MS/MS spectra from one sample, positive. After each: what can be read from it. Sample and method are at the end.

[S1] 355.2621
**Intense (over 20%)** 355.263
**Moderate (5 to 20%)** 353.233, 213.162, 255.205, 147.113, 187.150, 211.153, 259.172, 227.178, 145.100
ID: Ion formula C24H35O2+; adduct and structure open. Possibly formed in the source. Elutes at 289 s.

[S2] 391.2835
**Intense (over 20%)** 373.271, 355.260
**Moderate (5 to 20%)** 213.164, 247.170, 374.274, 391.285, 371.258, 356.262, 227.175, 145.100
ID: Ion formula C24H39O4+; adduct and structure open. A better scan would help confirm this. Elutes at 290 s.
Peaks:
391.285 = C24H39O4+ (precursor)
373.271 = C24H37O3+ (loss of H2O)
355.260 = C24H35O2+ (loss of 2 H2O)
213.164 = C16H21+ (loss of C8H18O4)
145.100 = C11H13+

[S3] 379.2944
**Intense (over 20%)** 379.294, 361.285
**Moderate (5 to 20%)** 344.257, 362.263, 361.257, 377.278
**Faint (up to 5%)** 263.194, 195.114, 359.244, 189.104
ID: Tentative composition C22H39N2O3+. Elutes at 293 s.

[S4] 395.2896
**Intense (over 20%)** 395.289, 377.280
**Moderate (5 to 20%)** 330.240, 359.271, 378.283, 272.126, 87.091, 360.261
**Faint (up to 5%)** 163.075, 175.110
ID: Tentative composition C22H39N2O4+. A better scan would help confirm this. Elutes at 294 s.
Peaks:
395.289 = C22H39N2O4+ (precursor)
377.280 = C22H37N2O3+ (loss of H2O)
163.075 = C10H11O2+
87.091 = C4H11N2+

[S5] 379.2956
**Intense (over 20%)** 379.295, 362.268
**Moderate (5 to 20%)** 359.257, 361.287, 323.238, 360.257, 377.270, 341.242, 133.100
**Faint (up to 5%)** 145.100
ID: Tentative composition C22H39N2O3+. Elutes at 294 s.

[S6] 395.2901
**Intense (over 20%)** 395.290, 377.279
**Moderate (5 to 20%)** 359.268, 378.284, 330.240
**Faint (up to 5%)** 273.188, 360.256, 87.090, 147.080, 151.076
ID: Tentative composition C22H39N2O4+. A better scan would help confirm this. Elutes at 295 s.
Peaks:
395.290 = C22H39N2O4+ (precursor)
377.279 = C22H37N2O3+ (loss of H2O)
359.268 = C22H35N2O2+ (loss of 2 H2O)
147.080 = C10H11O+
87.090 = C4H11N2+

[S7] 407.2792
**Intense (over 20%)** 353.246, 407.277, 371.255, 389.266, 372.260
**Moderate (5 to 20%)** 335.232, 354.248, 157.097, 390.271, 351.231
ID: Likely 3-alpha-7-beta-12-keto, CC(CCC(=O)O)C1CCC2C3C(O)CC4CC(O)CCC4(C)C3CC(=O)C12C or a close isomer (C24H38O5, [M+H]+). Likely class: Steroids and steroid derivatives. A better scan would help confirm this. Elutes at 295 s.
Peaks:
407.277 = C24H39O5+ (precursor)
389.266 = C24H37O4+ (loss of H2O)
371.255 = C24H35O3+ (loss of 2 H2O)
353.246 = C24H33O2+ (loss of 3 H2O)
Candidates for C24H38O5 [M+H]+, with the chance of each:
3-alpha-7-beta-12-keto, CC(CCC(=O)O)C1CCC2C3C(O)CC4CC(O)CCC4(C)C3CC(=O)C12C: 23%
CC(CCC(=O)O)C1CCC2C3C(=O)CC4CC(O)CCC4(C)C3C(O)CC12C: 8%
3alpha,12beta-Dihydroxy-11-oxo-5beta-cholan-24-oic Acid, CC(CCC(=O)O)C1CCC2C3CCC4CC(O)CCC4(C)C3C(=O)C(O)C12C: 7%
CC(CCC(=O)O)C1CC(=O)C2C3CCC4CC(O)CCC4(C)C3CC(O)C12C: 3%
not listed: 59%

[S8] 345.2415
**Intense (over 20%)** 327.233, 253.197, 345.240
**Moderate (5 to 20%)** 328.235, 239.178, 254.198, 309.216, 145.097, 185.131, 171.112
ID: Tentative composition C22H33O3+. A better scan would help confirm this. Elutes at 297 s.

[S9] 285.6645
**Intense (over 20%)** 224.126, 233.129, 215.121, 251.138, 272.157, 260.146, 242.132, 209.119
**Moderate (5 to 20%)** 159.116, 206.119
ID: Unassigned. Elutes at 301 s.

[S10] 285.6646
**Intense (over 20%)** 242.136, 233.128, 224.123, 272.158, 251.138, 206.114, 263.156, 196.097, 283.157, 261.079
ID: No annotation. Elutes at 302 s.

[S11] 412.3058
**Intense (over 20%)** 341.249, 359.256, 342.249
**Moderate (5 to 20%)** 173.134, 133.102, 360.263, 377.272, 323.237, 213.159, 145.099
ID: Ion formula C23H42NO5+; adduct and structure open. Elutes at 304 s.

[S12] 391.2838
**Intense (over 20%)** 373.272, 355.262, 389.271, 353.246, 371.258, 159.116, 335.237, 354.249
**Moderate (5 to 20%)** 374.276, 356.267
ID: Ion formula C24H39O4+; adduct and structure open. Possibly formed in the source. Elutes at 306 s.

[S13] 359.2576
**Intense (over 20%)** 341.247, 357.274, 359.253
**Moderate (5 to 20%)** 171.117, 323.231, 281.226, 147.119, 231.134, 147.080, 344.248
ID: Ion C23H35O3+, likely [M+H]+ of C23H34O3; structure open. Likely class: Steroids and steroid derivatives. Elutes at 306 s.
Peaks:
359.253 = C23H35O3+ (precursor)
341.247 = C23H33O2+ (loss of H2O)
281.226 = C21H29+ (loss of C2H6O3)
171.117 = C13H15+ (loss of C10H20O3)
147.080 = C10H11O+

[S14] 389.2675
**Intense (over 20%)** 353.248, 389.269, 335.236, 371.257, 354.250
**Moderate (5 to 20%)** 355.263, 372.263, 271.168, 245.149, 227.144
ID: Ion formula C24H37O4+; adduct and structure open. A better scan would help confirm this. Elutes at 307 s.

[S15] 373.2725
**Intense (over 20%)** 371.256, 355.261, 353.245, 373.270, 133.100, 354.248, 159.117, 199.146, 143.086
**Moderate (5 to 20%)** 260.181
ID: Ion formula C24H37O3+; adduct and structure open. Possibly formed in the source. Elutes at 307 s.

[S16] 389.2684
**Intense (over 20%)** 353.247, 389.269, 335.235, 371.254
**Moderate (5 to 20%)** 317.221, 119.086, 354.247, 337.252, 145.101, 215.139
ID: Ion formula C24H37O4+; adduct and structure open. A better scan would help confirm this. Elutes at 308 s.

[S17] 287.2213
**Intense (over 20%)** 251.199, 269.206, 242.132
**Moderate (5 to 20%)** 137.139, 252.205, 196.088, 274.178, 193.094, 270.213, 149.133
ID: Ion C16H31O4+, likely [M+H]+ of C16H30O4; structure open. Some main peaks are unassigned, so the spectrum may be mixed. Elutes at 309 s.

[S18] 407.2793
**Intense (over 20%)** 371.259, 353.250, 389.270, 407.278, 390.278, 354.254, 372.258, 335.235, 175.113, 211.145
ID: Ion C24H39O5+, likely [M+H]+ of C24H38O5; structure open. Elutes at 309 s.

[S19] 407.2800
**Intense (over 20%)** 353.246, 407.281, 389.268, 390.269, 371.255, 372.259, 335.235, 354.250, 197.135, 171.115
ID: Mass differences fit H2O to 389.268. By mass alone: 171.115 C13H15+. Elutes at 310 s.

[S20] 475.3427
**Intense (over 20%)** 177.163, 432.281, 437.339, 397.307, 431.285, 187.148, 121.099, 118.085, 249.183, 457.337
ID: Tentative composition C29H47O5+. A better scan would help confirm this. Some main peaks are unassigned, so the spectrum may be mixed. Elutes at 311 s.

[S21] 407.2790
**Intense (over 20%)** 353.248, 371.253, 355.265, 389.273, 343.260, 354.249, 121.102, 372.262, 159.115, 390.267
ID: Ion formula C24H39O5+; adduct and structure open. Elutes at 312 s.

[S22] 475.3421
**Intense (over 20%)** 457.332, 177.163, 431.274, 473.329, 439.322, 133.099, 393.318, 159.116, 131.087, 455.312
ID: Tentative composition C29H47O5+. Elutes at 315 s.

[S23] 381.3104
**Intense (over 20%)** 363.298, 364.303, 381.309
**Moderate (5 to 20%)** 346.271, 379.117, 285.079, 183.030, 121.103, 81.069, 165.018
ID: Tentative composition C22H41N2O3+. Elutes at 318 s.
Peaks:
381.309 = C22H41N2O3+ (precursor)
363.298 = C22H39N2O2+ (loss of H2O)
346.271 = C22H36NO2+ (loss of H2O + NH3)
81.069 = C6H9+

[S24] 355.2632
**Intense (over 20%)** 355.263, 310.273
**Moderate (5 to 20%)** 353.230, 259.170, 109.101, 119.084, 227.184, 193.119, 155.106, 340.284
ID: Tentative composition C24H35O2+. Elutes at 318 s.

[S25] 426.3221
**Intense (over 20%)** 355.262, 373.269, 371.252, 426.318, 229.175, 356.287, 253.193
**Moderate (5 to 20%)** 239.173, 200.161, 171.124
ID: Tentatively cholic acid, CC(CCC(=O)O)C1CCC2C3C(O)CC4CC(O)CCC4(C)C3CC(O)C12C or a related isomer (C24H40O5, [M+NH4]+). Some main peaks are unassigned, so the spectrum may be mixed. Elutes at 319 s.

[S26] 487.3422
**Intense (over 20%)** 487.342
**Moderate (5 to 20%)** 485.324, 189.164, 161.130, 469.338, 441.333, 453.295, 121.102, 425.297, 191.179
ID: Tentative composition C30H47O5+. Elutes at 319 s.

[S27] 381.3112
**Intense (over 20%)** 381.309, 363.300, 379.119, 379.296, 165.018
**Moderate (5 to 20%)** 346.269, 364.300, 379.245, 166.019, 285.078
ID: Tentative composition C22H41N2O3+. Elutes at 319 s.

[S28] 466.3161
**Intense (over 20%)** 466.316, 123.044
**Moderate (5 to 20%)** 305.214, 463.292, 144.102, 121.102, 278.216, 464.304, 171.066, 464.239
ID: Tentative composition C26H44NO6+. Elutes at 321 s.

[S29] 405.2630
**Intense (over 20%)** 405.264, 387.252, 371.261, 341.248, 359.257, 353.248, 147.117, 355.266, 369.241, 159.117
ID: Ion formula C24H37O5+; adduct and structure open. Elutes at 324 s.

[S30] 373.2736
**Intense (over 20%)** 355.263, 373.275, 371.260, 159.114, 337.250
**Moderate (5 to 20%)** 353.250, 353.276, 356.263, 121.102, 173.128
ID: Candidate ion formulas, none certain: C24H37O3+ 0.95. Assuming C24H37O3+: main product ions: 355.263 C24H35O2+, 337.250 C24H33O+. Mass differences fit H2O to 355.263, 2 H2O to 337.250. Elutes at 324 s.

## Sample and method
Sample origin: Mus musculus
Acquired on: Bruker impact HD (Q-TOF)
Preparation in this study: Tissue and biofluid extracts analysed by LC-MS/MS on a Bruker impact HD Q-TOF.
Time: embryonic day 17.5
Dataset: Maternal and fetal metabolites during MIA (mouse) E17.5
